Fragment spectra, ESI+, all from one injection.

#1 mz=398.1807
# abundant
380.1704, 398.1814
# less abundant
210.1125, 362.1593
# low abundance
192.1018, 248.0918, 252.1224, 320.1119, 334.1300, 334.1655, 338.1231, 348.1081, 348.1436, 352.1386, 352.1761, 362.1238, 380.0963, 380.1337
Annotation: C19H28NO8+; most likely C19H27NO8 as [M+H]+. No structure assigned. (p = 0.81). Elutes at 5.0 min.
Assigned peaks: m/z 192.1018 C11H14NO2+; m/z 210.1125 C11H16NO3+; m/z 248.0918 C13H14NO4+; m/z 334.1300 C17H20NO6+ loss of C2H8O2; m/z 334.1655 C18H24NO5+ loss of CH2O2 + H2O; m/z 352.1761 C18H26NO6+ loss of CH2O2; m/z 380.1704 C19H26NO7+ loss of H2O; m/z 398.1814 precursor

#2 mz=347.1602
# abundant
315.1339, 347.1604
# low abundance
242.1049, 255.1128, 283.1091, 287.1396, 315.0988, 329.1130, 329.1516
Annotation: [M+H]+ of C18H22N2O5; a weak lead is COc1cc(-c2nc3c(n2O)C(=O)CC(C)(C)C3)cc(OC)c1OC or something close to it. (p = 0.51). Elutes at 4.9 min.
Assigned peaks: m/z 287.1396 C16H19N2O3+ loss of C2H4O2; m/z 315.1339 C17H19N2O4+ loss of CH4O; m/z 347.1604 precursor

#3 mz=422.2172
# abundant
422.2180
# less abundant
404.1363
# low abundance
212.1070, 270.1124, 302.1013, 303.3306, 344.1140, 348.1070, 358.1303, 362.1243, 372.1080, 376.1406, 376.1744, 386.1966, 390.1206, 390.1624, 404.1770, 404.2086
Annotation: Ion formula probably C22H32NO7+. Elutes at 5.4 min.

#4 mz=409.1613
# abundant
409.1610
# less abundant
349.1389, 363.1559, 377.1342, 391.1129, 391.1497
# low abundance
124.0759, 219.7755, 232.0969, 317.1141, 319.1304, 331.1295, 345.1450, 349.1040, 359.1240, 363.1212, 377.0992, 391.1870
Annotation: Neutral losses: CH2O2 to 363.1559, C2H6O to 363.1212. Low-mass fragments fit 124.0759 C7H10NO+. Elutes at 5.0 min.

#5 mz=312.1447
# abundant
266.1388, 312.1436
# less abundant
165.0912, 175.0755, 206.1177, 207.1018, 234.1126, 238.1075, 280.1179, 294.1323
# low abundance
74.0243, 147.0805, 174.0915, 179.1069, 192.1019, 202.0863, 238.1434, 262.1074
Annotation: C15H22NO6+; most likely C15H21NO6 as [M+H]+. No structure assigned. (p = 0.89). Elutes at 5.4 min.
Possible structures for C15H21NO6 [M+H]+ (probability): Domoic acid, CC(=CC=CC(C)C(=O)O)C1CNC(C(=O)O)C1CC(=O)O (0.21); not listed (0.79)
Assigned peaks: m/z 74.0243 C2H4NO2+; m/z 147.0805 C10H11O+; m/z 165.0912 C10H13O2+; m/z 174.0915 C11H12NO+; m/z 175.0755 C11H11O2+; m/z 179.1069 C11H15O2+; m/z 192.1019 C11H14NO2+; m/z 202.0863 C12H12NO2+; m/z 206.1177 C12H16NO2+; m/z 207.1018 C12H15O3+; m/z 234.1126 C13H16NO3+ loss of C2H6O3; m/z 238.1075 C12H16NO4+ loss of C3H6O2; m/z 238.1434 C13H20NO3+ loss of C2H2O3; m/z 262.1074 C14H16NO4+ loss of CH6O2; m/z 266.1388 C14H20NO4+ loss of CH2O2; m/z 280.1179 C14H18NO5+ loss of CH4O; m/z 312.1436 precursor

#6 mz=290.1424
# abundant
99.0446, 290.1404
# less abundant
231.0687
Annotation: Candidate ion formulas, none certain: C13H24NO4S+ (52% of fragment height). The first would be C13H23NO4S as [M+H]+. Assuming C13H24NO4S+: fragments: 231.0687 C10H15O4S+, 99.0446 C5H7O2+. Elutes at 5.3 min.

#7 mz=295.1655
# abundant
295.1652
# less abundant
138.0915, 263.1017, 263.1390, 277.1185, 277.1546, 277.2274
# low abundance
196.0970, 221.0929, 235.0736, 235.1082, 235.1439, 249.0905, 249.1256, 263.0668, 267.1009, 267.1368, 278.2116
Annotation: Candidate ion formulas, none certain: C15H23N2O4+ (37% of fragment height). The first would be C15H22N2O4 as [M+H]+. Assuming C15H23N2O4+: main product ions: 277.1546 C15H21N2O3+, 263.1390 C14H19N2O3+, 235.1439 C13H19N2O2+, 235.1082 C12H15N2O3+, 221.0929 C11H13N2O3+, 196.0970 C10H14NO3+, 138.0915 C8H12NO+. Neutral losses: H2O to 277.1546, CH4O to 263.1390, C2H4O2 to 235.1439. Elutes at 5.5 min.

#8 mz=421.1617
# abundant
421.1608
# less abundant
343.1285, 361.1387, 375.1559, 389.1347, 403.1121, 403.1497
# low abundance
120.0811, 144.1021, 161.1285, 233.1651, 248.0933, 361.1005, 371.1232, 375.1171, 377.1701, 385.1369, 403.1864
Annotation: Low-mass fragments fit 161.1285 C7H17N2O2+, 144.1021 C7H14NO2+, 120.0811 C8H10N+. Commonly read as 120.0811 (phenylalanine immonium), though other structures fit. Elutes at 5.1 min.

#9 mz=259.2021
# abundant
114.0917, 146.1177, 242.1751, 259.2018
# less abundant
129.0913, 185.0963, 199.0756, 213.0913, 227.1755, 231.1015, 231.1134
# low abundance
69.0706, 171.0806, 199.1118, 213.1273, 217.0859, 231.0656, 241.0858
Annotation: Candidate ion formulas, none certain: C13H27N2O3+ (43% of fragment height). The first would be C13H26N2O3 as [M+H]+. Assuming C13H27N2O3+: assigned ions: 242.1751 C13H24NO3+, 227.1755 C12H23N2O2+, 146.1177 C7H16NO2+, 129.0913 C7H13O2+, 114.0917 C6H12NO+, 69.0706 C5H9+. Neutral losses: NH3 to 242.1751. Elutes at 5.2 min.

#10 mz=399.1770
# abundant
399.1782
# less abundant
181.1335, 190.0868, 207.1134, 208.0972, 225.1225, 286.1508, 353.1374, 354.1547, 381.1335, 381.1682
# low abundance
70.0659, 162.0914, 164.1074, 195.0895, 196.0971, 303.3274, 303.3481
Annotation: Ion formula probably C18H27N2O8+. A better scan would help confirm this. (p = 0.71). Elutes at 4.7 min.
Assigned peaks: m/z 70.0659 C4H8N+; m/z 162.0914 C10H12NO+; m/z 164.1074 C10H14NO+; m/z 181.1335 C10H17N2O+; m/z 190.0868 C11H12NO2+; m/z 195.0895 C10H13NO3+•; m/z 196.0971 C10H14NO3+; m/z 207.1134 C11H15N2O2+; m/z 208.0972 C11H14NO3+; m/z 354.1547 C17H24NO7+ loss of CH3NO; m/z 399.1782 precursor

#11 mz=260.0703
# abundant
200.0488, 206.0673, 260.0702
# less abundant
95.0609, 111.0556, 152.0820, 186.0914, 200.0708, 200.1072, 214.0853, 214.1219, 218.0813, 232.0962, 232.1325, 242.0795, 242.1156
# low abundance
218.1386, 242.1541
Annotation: Ion formula C9H14N3O4S+; adduct and structure open. A better scan would help confirm this. Elutes at 5.1 min.

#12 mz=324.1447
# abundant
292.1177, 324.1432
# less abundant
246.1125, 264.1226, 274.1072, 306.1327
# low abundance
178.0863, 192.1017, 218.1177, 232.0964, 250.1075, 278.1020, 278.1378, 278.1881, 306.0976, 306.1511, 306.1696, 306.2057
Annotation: C16H22NO6+; most likely C16H21NO6 as [M+H]+. No structure assigned. Elutes at 4.9 min.

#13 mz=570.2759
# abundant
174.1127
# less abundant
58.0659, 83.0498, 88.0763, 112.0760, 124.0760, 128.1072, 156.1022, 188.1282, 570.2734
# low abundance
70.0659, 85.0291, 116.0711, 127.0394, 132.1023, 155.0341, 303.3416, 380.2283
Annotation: Ion formula probably C24H44NO14+. (p = 0.67). Elutes at 5.2 min.
Assigned peaks: m/z 58.0659 C3H8N+; m/z 83.0498 C5H7O+; m/z 88.0763 C4H10NO+; m/z 112.0760 C6H10NO+; m/z 124.0760 C7H10NO+; m/z 128.1072 C7H14NO+; m/z 156.1022 C8H14NO2+; m/z 174.1127 C8H16NO3+; m/z 188.1282 C9H18NO3+; m/z 570.2734 precursor

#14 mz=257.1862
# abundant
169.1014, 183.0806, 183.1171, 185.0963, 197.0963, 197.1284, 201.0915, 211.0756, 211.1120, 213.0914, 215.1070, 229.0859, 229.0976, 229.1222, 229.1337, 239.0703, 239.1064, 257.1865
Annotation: No confident match or formula. Elutes at 5.5 min.

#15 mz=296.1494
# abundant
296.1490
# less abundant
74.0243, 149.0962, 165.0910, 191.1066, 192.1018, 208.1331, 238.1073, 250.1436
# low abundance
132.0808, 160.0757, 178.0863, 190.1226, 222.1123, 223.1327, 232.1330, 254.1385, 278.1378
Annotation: C15H22NO5+; most likely C15H21NO5 as [M+H]+. No structure assigned. (p = 0.89). Elutes at 4.9 min.
Assigned peaks: m/z 74.0243 C2H4NO2+; m/z 132.0808 C9H10N+; m/z 149.0962 C10H13O+; m/z 160.0757 C10H10NO+; m/z 165.0910 C10H13O2+; m/z 178.0863 C10H12NO2+; m/z 190.1226 C12H16NO+; m/z 191.1066 C12H15O2+; m/z 192.1018 C11H14NO2+; m/z 208.1331 C12H18NO2+ loss of C3H4O3; m/z 222.1123 C12H16NO3+ loss of C3H6O2; m/z 223.1327 C13H19O3+ loss of C2H3NO2; m/z 232.1330 C14H18NO2+ loss of CH2O2 + H2O; m/z 238.1073 C12H16NO4+ loss of C3H6O; m/z 250.1436 C14H20NO3+ loss of CH2O2; m/z 254.1385 C13H20NO4+ loss of C2H2O; m/z 296.1490 precursor

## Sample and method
Listed for the study as a whole: Synechococcus, environmental samples
Acquired on: Orbitrap QExactive HF
Preparation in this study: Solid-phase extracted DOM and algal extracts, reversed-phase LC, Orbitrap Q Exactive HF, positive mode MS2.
Material: mixture of algal extract and marine DOM
Study: DOM Interlab-LCMS 2021 - lab15
Keywords: DOM, Interlab Study
